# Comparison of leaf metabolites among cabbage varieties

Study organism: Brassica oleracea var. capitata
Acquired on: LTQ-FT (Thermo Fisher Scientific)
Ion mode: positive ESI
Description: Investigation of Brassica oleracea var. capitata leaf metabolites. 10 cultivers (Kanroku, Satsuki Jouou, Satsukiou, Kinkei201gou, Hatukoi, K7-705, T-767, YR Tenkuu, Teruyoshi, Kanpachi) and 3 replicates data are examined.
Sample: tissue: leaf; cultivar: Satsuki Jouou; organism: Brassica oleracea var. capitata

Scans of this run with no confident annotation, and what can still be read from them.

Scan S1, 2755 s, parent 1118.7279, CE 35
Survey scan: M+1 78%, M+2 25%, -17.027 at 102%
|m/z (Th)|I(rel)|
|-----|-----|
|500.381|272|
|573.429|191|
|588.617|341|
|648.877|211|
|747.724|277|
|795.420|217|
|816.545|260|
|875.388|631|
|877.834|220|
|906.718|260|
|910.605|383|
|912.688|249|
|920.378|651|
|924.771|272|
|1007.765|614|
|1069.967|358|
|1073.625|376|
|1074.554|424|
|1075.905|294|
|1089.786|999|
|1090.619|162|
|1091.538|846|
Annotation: Best ion formula, uncertain: C60H96N9O11+. Another ion of the same compound would help confirm this. Some main peaks are unassigned, so the spectrum may be mixed.

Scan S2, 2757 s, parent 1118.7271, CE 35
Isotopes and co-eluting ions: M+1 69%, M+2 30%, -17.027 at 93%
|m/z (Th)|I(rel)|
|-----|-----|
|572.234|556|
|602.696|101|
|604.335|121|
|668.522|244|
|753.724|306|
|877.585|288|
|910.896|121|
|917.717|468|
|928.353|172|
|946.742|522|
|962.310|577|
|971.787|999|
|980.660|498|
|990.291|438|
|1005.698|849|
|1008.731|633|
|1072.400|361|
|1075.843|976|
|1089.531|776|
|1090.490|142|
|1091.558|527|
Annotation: Best ion formula, uncertain: C60H96N9O11+. Another ion of the same compound would help confirm this. Some main peaks are unassigned, so the spectrum may be mixed.

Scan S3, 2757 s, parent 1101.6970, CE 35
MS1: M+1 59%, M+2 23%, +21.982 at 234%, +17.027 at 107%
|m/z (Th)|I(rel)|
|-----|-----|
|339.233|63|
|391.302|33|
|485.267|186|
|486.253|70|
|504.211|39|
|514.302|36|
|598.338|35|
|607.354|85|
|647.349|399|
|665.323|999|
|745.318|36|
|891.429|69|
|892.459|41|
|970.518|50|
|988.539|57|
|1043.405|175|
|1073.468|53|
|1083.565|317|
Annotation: [M+H]+ of C60H92N8O11; a weak lead is Aureobasidin A, CCC(C)C1NC(=O)C2CCCN2C(=O)C(Cc2ccccc2)N(C)C(=O)C(Cc2ccccc2)NC(=O)C(C(C)C)N(C)C(=O)C(C(C)CC)OC(=O)C(C(C)(C)O)N(C)C(=O)C(CC(C)C)NC(=O)C(C(C)C)N(C)C1=O or something close to it. Estimated probability 0.56.
Candidates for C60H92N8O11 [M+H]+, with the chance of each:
- Aureobasidin A, CCC(C)C1NC(=O)C2CCCN2C(=O)C(Cc2ccccc2)N(C)C(=O)C(Cc2ccccc2)NC(=O)C(C(C)C)N(C)C(=O)C(C(C)CC)OC(=O)C(C(C)(C)O)N(C)C(=O)C(CC(C)C)NC(=O)C(C(C)C)N(C)C1=O: 56%
- other: 44%

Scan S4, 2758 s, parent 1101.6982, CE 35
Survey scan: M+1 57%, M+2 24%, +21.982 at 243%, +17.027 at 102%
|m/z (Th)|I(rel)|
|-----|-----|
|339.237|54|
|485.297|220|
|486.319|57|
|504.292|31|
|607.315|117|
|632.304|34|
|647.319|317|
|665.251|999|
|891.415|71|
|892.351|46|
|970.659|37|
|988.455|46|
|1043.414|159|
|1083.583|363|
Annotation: [M+H]+ of C60H92N8O11; a weak lead is Aureobasidin A, CCC(C)C1NC(=O)C2CCCN2C(=O)C(Cc2ccccc2)N(C)C(=O)C(Cc2ccccc2)NC(=O)C(C(C)C)N(C)C(=O)C(C(C)CC)OC(=O)C(C(C)(C)O)N(C)C(=O)C(CC(C)C)NC(=O)C(C(C)C)N(C)C1=O or something close to it. A better scan would help confirm this. Estimated probability 0.52.
Candidates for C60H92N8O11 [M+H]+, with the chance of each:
- Aureobasidin A, CCC(C)C1NC(=O)C2CCCN2C(=O)C(Cc2ccccc2)N(C)C(=O)C(Cc2ccccc2)NC(=O)C(C(C)C)N(C)C(=O)C(C(C)CC)OC(=O)C(C(C)(C)O)N(C)C(=O)C(CC(C)C)NC(=O)C(C(C)C)N(C)C1=O: 52%
- CCC(C)C1OC(=O)C(C(C)(C)O)N(C)C(=O)C(CC(C)C)NC(=O)C(C(C)C)N(C)C(=O)C(CC(C)C)NC(=O)C2CCCN2C(=O)C(Cc2ccccc2)N(C)C(=O)C(Cc2ccccc2)NC(=O)C(C(C)C)N(C)C1=O: 7%
- other: 41%

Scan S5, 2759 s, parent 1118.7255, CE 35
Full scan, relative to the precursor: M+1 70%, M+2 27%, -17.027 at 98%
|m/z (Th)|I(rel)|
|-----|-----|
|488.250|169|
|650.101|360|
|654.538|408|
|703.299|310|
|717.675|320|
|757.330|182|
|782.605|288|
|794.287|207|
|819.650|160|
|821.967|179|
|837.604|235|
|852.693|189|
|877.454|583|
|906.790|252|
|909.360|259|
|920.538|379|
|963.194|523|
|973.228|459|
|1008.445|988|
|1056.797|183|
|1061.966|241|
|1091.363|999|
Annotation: Best ion formula, uncertain: C60H96N9O11+. Another ion of the same compound would help confirm this. Some main peaks are unassigned, so the spectrum may be mixed.

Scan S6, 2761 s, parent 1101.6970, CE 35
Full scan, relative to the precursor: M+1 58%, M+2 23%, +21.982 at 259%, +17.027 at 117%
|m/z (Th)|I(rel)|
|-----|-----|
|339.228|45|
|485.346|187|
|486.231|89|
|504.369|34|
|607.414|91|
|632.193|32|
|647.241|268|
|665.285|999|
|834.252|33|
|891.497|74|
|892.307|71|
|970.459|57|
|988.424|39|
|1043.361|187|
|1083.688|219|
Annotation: [M+H]+ of C60H92N8O11; a weak lead is Aureobasidin A, CCC(C)C1NC(=O)C2CCCN2C(=O)C(Cc2ccccc2)N(C)C(=O)C(Cc2ccccc2)NC(=O)C(C(C)C)N(C)C(=O)C(C(C)CC)OC(=O)C(C(C)(C)O)N(C)C(=O)C(CC(C)C)NC(=O)C(C(C)C)N(C)C1=O or something close to it. A better scan would help confirm this. Estimated probability 0.52.
Candidates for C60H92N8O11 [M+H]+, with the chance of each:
- Aureobasidin A, CCC(C)C1NC(=O)C2CCCN2C(=O)C(Cc2ccccc2)N(C)C(=O)C(Cc2ccccc2)NC(=O)C(C(C)C)N(C)C(=O)C(C(C)CC)OC(=O)C(C(C)(C)O)N(C)C(=O)C(CC(C)C)NC(=O)C(C(C)C)N(C)C1=O: 52%
- CCC(C)C1OC(=O)C(C(C)(C)O)N(C)C(=O)C(CC(C)C)NC(=O)C(C(C)C)N(C)C(=O)C(CC(C)C)NC(=O)C2CCCN2C(=O)C(Cc2ccccc2)N(C)C(=O)C(Cc2ccccc2)NC(=O)C(C(C)C)N(C)C1=O: 7%
- other: 41%
Assigned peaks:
- 1083.688 C60H91N8O10+
- 891.497 C46H67N8O10+

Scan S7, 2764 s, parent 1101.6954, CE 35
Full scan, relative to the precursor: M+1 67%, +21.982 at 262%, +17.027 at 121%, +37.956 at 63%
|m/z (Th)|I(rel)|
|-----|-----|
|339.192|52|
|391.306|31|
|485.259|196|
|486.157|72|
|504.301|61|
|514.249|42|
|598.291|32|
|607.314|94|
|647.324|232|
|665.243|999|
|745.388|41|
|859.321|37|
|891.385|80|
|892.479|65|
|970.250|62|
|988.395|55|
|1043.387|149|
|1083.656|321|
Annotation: [M+H]+ of C60H92N8O11; a weak lead is Aureobasidin A, CCC(C)C1NC(=O)C2CCCN2C(=O)C(Cc2ccccc2)N(C)C(=O)C(Cc2ccccc2)NC(=O)C(C(C)C)N(C)C(=O)C(C(C)CC)OC(=O)C(C(C)(C)O)N(C)C(=O)C(CC(C)C)NC(=O)C(C(C)C)N(C)C1=O or something close to it. A better scan would help confirm this. Estimated probability 0.52.
Candidates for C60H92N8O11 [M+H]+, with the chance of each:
- Aureobasidin A, CCC(C)C1NC(=O)C2CCCN2C(=O)C(Cc2ccccc2)N(C)C(=O)C(Cc2ccccc2)NC(=O)C(C(C)C)N(C)C(=O)C(C(C)CC)OC(=O)C(C(C)(C)O)N(C)C(=O)C(CC(C)C)NC(=O)C(C(C)C)N(C)C1=O: 52%
- CCC(C)C1OC(=O)C(C(C)(C)O)N(C)C(=O)C(CC(C)C)NC(=O)C(C(C)C)N(C)C(=O)C(CC(C)C)NC(=O)C2CCCN2C(=O)C(Cc2ccccc2)N(C)C(=O)C(Cc2ccccc2)NC(=O)C(C(C)C)N(C)C1=O: 7%
- other: 41%
Assigned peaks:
- 892.479 C46H66N7O11+
- 665.243 C33H37N4O11+

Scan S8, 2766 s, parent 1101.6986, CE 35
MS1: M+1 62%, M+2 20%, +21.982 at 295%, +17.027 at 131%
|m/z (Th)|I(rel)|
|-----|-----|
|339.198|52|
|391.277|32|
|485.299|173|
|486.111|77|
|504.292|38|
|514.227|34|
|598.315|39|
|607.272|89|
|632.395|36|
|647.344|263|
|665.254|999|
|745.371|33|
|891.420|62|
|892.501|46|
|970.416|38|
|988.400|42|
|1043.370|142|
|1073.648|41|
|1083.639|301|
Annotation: [M+H]+ of C60H92N8O11; a weak lead is Aureobasidin A, CCC(C)C1NC(=O)C2CCCN2C(=O)C(Cc2ccccc2)N(C)C(=O)C(Cc2ccccc2)NC(=O)C(C(C)C)N(C)C(=O)C(C(C)CC)OC(=O)C(C(C)(C)O)N(C)C(=O)C(CC(C)C)NC(=O)C(C(C)C)N(C)C1=O or something close to it. A better scan would help confirm this. Estimated probability 0.52.
Candidates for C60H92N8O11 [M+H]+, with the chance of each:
- Aureobasidin A, CCC(C)C1NC(=O)C2CCCN2C(=O)C(Cc2ccccc2)N(C)C(=O)C(Cc2ccccc2)NC(=O)C(C(C)C)N(C)C(=O)C(C(C)CC)OC(=O)C(C(C)(C)O)N(C)C(=O)C(CC(C)C)NC(=O)C(C(C)C)N(C)C1=O: 52%
- CCC(C)C1OC(=O)C(C(C)(C)O)N(C)C(=O)C(CC(C)C)NC(=O)C(C(C)C)N(C)C(=O)C(CC(C)C)NC(=O)C2CCCN2C(=O)C(Cc2ccccc2)N(C)C(=O)C(Cc2ccccc2)NC(=O)C(C(C)C)N(C)C1=O: 7%
- other: 41%
Assigned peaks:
- 892.501 C48H70N5O11+
- 665.254 C32H37N6O10+

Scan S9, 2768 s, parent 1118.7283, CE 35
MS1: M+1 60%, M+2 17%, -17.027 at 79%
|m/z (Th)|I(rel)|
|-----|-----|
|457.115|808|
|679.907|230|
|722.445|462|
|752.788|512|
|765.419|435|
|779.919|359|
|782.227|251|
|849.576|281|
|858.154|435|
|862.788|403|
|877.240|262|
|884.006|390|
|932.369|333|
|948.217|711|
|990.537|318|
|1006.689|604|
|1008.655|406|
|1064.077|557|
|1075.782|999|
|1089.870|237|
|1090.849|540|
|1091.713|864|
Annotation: Best ion formula, uncertain: C60H96N9O11+. Another ion of the same compound would help confirm this. Some main peaks are unassigned, so the spectrum may be mixed.

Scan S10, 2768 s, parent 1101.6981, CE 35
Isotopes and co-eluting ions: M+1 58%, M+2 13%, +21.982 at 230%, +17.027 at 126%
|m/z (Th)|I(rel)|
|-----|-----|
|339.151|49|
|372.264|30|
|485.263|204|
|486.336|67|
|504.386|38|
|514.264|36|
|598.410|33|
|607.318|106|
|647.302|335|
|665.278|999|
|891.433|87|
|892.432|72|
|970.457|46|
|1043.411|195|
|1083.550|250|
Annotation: [M+H]+ of C60H92N8O11; a weak lead is Aureobasidin A, CCC(C)C1NC(=O)C2CCCN2C(=O)C(Cc2ccccc2)N(C)C(=O)C(Cc2ccccc2)NC(=O)C(C(C)C)N(C)C(=O)C(C(C)CC)OC(=O)C(C(C)(C)O)N(C)C(=O)C(CC(C)C)NC(=O)C(C(C)C)N(C)C1=O or something close to it. A better scan would help confirm this. Estimated probability 0.52.
Candidates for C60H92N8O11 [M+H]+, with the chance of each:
- Aureobasidin A, CCC(C)C1NC(=O)C2CCCN2C(=O)C(Cc2ccccc2)N(C)C(=O)C(Cc2ccccc2)NC(=O)C(C(C)C)N(C)C(=O)C(C(C)CC)OC(=O)C(C(C)(C)O)N(C)C(=O)C(CC(C)C)NC(=O)C(C(C)C)N(C)C1=O: 52%
- CCC(C)C1OC(=O)C(C(C)(C)O)N(C)C(=O)C(CC(C)C)NC(=O)C(C(C)C)N(C)C(=O)C(CC(C)C)NC(=O)C2CCCN2C(=O)C(Cc2ccccc2)N(C)C(=O)C(Cc2ccccc2)NC(=O)C(C(C)C)N(C)C1=O: 4%
- other: 44%
Assigned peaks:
- 665.278 C34H41N4O10+

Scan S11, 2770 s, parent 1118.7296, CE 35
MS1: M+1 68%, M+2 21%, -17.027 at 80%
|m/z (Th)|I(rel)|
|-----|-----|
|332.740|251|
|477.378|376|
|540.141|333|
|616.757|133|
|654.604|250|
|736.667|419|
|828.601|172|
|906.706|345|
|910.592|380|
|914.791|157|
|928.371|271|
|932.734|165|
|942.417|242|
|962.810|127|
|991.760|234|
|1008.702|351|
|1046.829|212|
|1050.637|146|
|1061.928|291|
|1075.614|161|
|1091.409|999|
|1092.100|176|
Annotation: Best ion formula, uncertain: C60H96N9O11+. Another ion of the same compound would help confirm this. Some main peaks are unassigned, so the spectrum may be mixed.

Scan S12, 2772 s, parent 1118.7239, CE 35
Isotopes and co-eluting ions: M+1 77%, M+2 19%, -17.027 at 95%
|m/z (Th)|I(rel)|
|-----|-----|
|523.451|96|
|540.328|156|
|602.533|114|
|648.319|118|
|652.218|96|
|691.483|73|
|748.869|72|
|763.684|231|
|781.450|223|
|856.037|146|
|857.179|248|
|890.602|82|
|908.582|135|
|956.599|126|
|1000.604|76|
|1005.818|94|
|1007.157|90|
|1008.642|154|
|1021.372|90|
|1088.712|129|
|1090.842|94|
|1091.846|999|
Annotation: Best ion formula, uncertain: C60H96N9O11+. Another ion of the same compound would help confirm this. Some main peaks are unassigned, so the spectrum may be mixed.

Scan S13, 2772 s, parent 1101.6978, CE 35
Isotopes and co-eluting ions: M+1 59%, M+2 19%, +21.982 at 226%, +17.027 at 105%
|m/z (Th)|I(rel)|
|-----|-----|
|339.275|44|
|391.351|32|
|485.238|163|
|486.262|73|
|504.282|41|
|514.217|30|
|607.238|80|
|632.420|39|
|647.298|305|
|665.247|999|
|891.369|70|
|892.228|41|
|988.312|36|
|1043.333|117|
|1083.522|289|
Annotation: [M+H]+ of C60H92N8O11; a weak lead is Aureobasidin A, CCC(C)C1NC(=O)C2CCCN2C(=O)C(Cc2ccccc2)N(C)C(=O)C(Cc2ccccc2)NC(=O)C(C(C)C)N(C)C(=O)C(C(C)CC)OC(=O)C(C(C)(C)O)N(C)C(=O)C(CC(C)C)NC(=O)C(C(C)C)N(C)C1=O or something close to it. A better scan would help confirm this. Estimated probability 0.52.
Candidates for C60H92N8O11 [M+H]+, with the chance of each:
- Aureobasidin A, CCC(C)C1NC(=O)C2CCCN2C(=O)C(Cc2ccccc2)N(C)C(=O)C(Cc2ccccc2)NC(=O)C(C(C)C)N(C)C(=O)C(C(C)CC)OC(=O)C(C(C)(C)O)N(C)C(=O)C(CC(C)C)NC(=O)C(C(C)C)N(C)C1=O: 52%
- CCC(C)C1OC(=O)C(C(C)(C)O)N(C)C(=O)C(CC(C)C)NC(=O)C(C(C)C)N(C)C(=O)C(CC(C)C)NC(=O)C2CCCN2C(=O)C(Cc2ccccc2)N(C)C(=O)C(Cc2ccccc2)NC(=O)C(C(C)C)N(C)C1=O: 8%
- other: 40%
Assigned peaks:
- 665.247 C33H37N4O11+

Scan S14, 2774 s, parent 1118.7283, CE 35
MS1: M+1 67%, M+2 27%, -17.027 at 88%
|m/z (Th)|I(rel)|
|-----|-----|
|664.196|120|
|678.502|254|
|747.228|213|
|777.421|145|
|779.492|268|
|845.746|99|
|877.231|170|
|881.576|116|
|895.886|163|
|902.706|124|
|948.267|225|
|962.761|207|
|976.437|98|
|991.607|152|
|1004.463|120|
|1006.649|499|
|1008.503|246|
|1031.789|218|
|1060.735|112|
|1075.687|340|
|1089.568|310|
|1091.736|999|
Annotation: Best ion formula, uncertain: C60H96N9O11+. Another ion of the same compound would help confirm this. Some main peaks are unassigned, so the spectrum may be mixed.

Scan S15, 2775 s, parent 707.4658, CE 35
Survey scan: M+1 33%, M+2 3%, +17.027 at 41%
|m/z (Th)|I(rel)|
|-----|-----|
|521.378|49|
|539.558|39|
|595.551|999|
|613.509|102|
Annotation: Best ion formula, uncertain: C38H69NaO8P+. Another ion of the same compound would help confirm this. Some main peaks are unassigned, so the spectrum may be mixed.

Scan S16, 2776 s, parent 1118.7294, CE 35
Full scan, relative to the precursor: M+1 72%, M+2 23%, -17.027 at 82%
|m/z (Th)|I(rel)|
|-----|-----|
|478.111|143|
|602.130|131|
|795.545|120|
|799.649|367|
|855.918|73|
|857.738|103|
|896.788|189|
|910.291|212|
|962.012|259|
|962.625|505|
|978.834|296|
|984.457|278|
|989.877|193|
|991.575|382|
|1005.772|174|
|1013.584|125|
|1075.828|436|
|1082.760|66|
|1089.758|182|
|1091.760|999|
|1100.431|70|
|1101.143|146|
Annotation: Best ion formula, uncertain: C60H96N9O11+. Another ion of the same compound would help confirm this. Some main peaks are unassigned, so the spectrum may be mixed.

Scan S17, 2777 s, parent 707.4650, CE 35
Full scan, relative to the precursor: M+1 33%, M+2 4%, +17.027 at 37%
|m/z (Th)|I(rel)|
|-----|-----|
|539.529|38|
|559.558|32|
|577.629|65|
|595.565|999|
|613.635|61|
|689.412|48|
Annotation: Best ion formula, uncertain: C38H69NaO8P+. Another ion of the same compound would help confirm this. Some main peaks are unassigned, so the spectrum may be mixed.

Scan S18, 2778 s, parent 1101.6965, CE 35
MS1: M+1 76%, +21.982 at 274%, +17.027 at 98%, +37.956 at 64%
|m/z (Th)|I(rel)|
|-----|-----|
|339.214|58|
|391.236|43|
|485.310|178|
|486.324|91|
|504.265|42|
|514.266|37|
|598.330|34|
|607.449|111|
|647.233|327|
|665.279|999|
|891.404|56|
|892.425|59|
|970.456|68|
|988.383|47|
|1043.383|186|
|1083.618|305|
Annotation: [M+H]+ of C60H92N8O11; a weak lead is Aureobasidin A, CCC(C)C1NC(=O)C2CCCN2C(=O)C(Cc2ccccc2)N(C)C(=O)C(Cc2ccccc2)NC(=O)C(C(C)C)N(C)C(=O)C(C(C)CC)OC(=O)C(C(C)(C)O)N(C)C(=O)C(CC(C)C)NC(=O)C(C(C)C)N(C)C1=O or something close to it. Estimated probability 0.56.
Candidates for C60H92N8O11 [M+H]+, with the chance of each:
- Aureobasidin A, CCC(C)C1NC(=O)C2CCCN2C(=O)C(Cc2ccccc2)N(C)C(=O)C(Cc2ccccc2)NC(=O)C(C(C)C)N(C)C(=O)C(C(C)CC)OC(=O)C(C(C)(C)O)N(C)C(=O)C(CC(C)C)NC(=O)C(C(C)C)N(C)C1=O: 56%
- other: 44%
Assigned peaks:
- 665.279 C34H41N4O10+
- 647.233 C33H35N4O10+

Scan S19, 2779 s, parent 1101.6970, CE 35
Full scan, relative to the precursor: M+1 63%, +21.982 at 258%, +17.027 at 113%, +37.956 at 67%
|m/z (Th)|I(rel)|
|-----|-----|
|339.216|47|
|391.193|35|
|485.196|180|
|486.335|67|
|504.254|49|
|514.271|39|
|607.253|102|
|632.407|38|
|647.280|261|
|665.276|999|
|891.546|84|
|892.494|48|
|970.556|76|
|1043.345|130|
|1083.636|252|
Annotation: [M+H]+ of C60H92N8O11; a weak lead is Aureobasidin A, CCC(C)C1NC(=O)C2CCCN2C(=O)C(Cc2ccccc2)N(C)C(=O)C(Cc2ccccc2)NC(=O)C(C(C)C)N(C)C(=O)C(C(C)CC)OC(=O)C(C(C)(C)O)N(C)C(=O)C(CC(C)C)NC(=O)C(C(C)C)N(C)C1=O or something close to it. A better scan would help confirm this. Estimated probability 0.52.
Candidates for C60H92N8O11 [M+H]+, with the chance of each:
- Aureobasidin A, CCC(C)C1NC(=O)C2CCCN2C(=O)C(Cc2ccccc2)N(C)C(=O)C(Cc2ccccc2)NC(=O)C(C(C)C)N(C)C(=O)C(C(C)CC)OC(=O)C(C(C)(C)O)N(C)C(=O)C(CC(C)C)NC(=O)C(C(C)C)N(C)C1=O: 52%
- CCC(C)C1OC(=O)C(C(C)(C)O)N(C)C(=O)C(CC(C)C)NC(=O)C(C(C)C)N(C)C(=O)C(CC(C)C)NC(=O)C2CCCN2C(=O)C(Cc2ccccc2)N(C)C(=O)C(Cc2ccccc2)NC(=O)C(C(C)C)N(C)C1=O: 4%
- other: 44%

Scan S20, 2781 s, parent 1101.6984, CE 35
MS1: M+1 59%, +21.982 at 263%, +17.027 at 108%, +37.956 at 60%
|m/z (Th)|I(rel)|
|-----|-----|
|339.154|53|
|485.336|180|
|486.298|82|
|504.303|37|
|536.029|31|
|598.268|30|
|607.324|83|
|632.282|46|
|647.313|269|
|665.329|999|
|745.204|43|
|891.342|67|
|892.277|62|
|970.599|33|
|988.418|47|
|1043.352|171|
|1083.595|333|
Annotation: [M+H]+ of C60H92N8O11; a weak lead is Aureobasidin A, CCC(C)C1NC(=O)C2CCCN2C(=O)C(Cc2ccccc2)N(C)C(=O)C(Cc2ccccc2)NC(=O)C(C(C)C)N(C)C(=O)C(C(C)CC)OC(=O)C(C(C)(C)O)N(C)C(=O)C(CC(C)C)NC(=O)C(C(C)C)N(C)C1=O or something close to it. Estimated probability 0.56.
Candidates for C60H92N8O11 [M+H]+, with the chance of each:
- Aureobasidin A, CCC(C)C1NC(=O)C2CCCN2C(=O)C(Cc2ccccc2)N(C)C(=O)C(Cc2ccccc2)NC(=O)C(C(C)C)N(C)C(=O)C(C(C)CC)OC(=O)C(C(C)(C)O)N(C)C(=O)C(CC(C)C)NC(=O)C(C(C)C)N(C)C1=O: 56%
- CCC(C)C1OC(=O)C(C(C)(C)O)N(C)C(=O)C(CC(C)C)NC(=O)C(C(C)C)N(C)C(=O)C(CC(C)C)NC(=O)C2CCCN2C(=O)C(Cc2ccccc2)N(C)C(=O)C(Cc2ccccc2)NC(=O)C(C(C)C)N(C)C1=O: 8%
- other: 36%

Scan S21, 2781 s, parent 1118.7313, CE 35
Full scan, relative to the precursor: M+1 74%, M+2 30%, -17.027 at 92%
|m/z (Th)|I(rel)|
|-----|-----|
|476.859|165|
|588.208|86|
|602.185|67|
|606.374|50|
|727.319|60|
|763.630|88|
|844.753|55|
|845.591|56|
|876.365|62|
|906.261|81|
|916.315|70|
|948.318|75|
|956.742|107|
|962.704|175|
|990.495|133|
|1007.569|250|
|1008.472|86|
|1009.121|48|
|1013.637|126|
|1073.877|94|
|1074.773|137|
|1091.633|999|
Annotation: Best ion formula, uncertain: C60H96N9O11+. Another ion of the same compound would help confirm this. Some main peaks are unassigned, so the spectrum may be mixed.

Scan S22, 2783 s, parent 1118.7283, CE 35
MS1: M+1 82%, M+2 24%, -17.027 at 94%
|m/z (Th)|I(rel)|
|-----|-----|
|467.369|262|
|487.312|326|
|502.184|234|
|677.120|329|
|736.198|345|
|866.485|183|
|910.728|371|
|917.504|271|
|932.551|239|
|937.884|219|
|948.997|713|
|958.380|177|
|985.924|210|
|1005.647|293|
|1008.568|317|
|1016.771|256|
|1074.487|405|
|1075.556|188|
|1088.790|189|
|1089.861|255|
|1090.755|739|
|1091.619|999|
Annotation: Best ion formula, uncertain: C60H96N9O11+. Another ion of the same compound would help confirm this. Some main peaks are unassigned, so the spectrum may be mixed.
